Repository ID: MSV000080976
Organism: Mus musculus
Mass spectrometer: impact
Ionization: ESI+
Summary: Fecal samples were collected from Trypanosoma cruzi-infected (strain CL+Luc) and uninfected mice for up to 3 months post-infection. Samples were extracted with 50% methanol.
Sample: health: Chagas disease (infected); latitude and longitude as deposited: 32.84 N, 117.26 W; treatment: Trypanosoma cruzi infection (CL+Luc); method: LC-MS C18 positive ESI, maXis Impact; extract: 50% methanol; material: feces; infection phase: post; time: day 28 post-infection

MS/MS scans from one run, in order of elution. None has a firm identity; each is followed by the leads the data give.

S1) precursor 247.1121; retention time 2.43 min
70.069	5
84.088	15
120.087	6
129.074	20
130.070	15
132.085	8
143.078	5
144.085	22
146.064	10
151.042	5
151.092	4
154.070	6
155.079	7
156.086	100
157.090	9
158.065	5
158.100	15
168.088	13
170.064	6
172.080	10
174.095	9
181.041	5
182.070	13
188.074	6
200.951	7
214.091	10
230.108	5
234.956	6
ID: Precursor loses C2H5NO2 to 172.080. Tentative formulas, best first: C10H19N2O3S+, score 0.79. If right, neutral C10H18N2O3S, [M+H]+. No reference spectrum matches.

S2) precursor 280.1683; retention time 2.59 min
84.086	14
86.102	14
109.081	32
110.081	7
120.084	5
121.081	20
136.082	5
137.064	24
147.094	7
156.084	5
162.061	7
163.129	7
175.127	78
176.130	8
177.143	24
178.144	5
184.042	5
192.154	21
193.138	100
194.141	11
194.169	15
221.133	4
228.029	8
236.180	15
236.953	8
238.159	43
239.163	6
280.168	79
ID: Precursor loses C2H2O to 238.159, CO2 to 236.180, C3H2O3 to 194.169. Tentative composition C14H22N3O3+. A better scan would help confirm this. Some main peaks are unassigned, so the spectrum may be mixed.

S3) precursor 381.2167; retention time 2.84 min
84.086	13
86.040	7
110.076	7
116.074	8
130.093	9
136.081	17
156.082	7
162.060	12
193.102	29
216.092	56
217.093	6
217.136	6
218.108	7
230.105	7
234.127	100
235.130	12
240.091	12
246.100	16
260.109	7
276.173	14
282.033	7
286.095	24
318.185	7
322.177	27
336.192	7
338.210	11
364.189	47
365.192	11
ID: Precursor loses NH3 to 364.189, HNCO to 338.210. Tentative formulas, best first: C18H29N4O5+, score 0.10. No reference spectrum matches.

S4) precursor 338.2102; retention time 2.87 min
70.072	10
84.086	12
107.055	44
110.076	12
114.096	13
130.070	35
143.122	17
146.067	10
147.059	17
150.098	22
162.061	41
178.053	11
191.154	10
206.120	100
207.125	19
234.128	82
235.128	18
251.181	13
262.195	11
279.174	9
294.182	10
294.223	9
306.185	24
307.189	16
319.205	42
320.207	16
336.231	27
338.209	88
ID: Precursor loses CH4O to 306.185. Formula: undetermined. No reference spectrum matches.

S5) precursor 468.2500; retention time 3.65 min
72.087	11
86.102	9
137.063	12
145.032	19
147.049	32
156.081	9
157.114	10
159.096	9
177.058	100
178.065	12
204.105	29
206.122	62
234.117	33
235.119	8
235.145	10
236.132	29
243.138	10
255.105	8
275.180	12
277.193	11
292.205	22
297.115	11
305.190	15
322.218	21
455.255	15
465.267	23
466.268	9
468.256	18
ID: [M+H]+ of C26H33N3O5; a weak lead is COc1cc(C=CC(=O)NCCCNCCCCNC(=O)C=Cc2ccc(O)cc2)ccc1O or something close to it. Estimated probability 0.51.
Ranked candidates for C26H33N3O5 [M+H]+: COc1cc(C=CC(=O)NCCCNCCCCNC(=O)C=Cc2ccc(O)cc2)ccc1O: 0.08; COc1cc(C=CC(=O)NCCCN(CCCCN)C(=O)C=Cc2ccc(O)cc2)ccc1O: 0.04; COc1cc(C=CC(=O)N(CCCCNCCCN)C(=O)C=Cc2ccc(O)cc2)ccc1O (in silico): 0.04; COc1cc(C=CC(=O)NCCCCN(CCCN)C(=O)C=Cc2ccc(O)cc2)ccc1O: 0.04; COc1cc(C=CC(=O)N(CCCCN)CCCNC(=O)C=Cc2ccc(O)cc2)ccc1O: 0.04; none of these: 0.76

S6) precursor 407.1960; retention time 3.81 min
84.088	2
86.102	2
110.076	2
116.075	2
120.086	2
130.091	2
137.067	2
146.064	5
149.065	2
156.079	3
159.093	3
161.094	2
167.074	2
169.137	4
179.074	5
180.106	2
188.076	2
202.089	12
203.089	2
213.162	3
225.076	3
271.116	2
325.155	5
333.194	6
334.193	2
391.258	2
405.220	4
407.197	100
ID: Precursor loses C2H2O3 to 333.194. Likely formula C22H28N2O4 ([M+Na]+, ion C22H28N2NaO4+). Another ion of the same compound would help confirm this. Estimated probability 0.72.

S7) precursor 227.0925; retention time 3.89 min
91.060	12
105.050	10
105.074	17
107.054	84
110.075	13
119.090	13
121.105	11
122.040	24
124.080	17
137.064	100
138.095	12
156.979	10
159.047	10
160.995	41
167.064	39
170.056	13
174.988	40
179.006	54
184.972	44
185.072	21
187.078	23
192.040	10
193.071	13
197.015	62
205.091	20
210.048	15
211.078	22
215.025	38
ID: Formula: undetermined. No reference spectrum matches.

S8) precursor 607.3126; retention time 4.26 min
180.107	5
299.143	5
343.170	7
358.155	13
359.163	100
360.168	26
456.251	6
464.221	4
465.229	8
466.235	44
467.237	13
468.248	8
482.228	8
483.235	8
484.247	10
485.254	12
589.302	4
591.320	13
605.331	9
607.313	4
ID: Tentative composition C33H43N4O7+. Class: Tetrapyrroles and derivatives. Estimated probability 0.69.

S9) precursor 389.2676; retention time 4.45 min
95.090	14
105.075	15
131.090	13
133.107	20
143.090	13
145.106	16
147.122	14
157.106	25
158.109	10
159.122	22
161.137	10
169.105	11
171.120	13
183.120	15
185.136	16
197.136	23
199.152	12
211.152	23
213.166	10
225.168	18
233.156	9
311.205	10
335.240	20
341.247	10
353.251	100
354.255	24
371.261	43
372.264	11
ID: Likely formula C24H36O4 ([M+H]+, ion C24H37O4+). Some main peaks are unassigned, so the spectrum may be mixed.

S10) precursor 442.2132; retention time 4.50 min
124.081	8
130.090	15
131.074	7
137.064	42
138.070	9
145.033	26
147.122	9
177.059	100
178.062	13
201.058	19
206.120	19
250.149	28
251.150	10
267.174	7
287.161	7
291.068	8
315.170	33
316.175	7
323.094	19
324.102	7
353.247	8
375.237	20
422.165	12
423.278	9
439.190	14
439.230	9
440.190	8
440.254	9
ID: Formula: undetermined. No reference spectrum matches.

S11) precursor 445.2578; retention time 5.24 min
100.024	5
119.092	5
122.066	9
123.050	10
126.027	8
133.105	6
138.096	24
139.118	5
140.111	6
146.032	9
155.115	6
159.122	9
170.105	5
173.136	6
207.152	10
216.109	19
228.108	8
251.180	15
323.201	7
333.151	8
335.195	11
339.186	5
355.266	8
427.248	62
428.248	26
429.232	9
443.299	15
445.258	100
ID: Precursor loses H2O to 427.248. Tentative composition C26H37O6+. A better scan would help confirm this.

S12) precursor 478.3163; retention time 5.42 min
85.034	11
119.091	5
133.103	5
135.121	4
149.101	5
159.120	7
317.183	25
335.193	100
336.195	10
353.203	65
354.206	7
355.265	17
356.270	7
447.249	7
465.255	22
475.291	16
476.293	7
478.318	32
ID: Tentative composition C25H45NNaO6+. Another ion of the same compound would help confirm this. Some main peaks are unassigned, so the spectrum may be mixed.

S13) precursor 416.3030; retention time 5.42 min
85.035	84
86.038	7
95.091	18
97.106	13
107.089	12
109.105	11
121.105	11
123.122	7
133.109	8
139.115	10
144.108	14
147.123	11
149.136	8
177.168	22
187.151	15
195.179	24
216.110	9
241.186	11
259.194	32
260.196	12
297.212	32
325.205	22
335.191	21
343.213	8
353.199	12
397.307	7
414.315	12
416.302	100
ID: Tentative composition C22H42NO6+. The call may need more than this one scan. Some main peaks are unassigned, so the spectrum may be mixed.

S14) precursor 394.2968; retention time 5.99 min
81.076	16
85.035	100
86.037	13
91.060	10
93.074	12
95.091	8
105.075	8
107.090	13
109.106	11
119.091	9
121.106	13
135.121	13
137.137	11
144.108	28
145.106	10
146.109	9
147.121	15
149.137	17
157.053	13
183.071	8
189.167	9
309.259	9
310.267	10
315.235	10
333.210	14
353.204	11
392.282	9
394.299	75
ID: The ion is C23H40NO4+. A better scan would help confirm this. Some main peaks are unassigned, so the spectrum may be mixed.

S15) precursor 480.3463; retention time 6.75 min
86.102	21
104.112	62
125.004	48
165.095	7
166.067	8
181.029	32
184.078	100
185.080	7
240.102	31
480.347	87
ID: The ion is C24H51NO6P+.
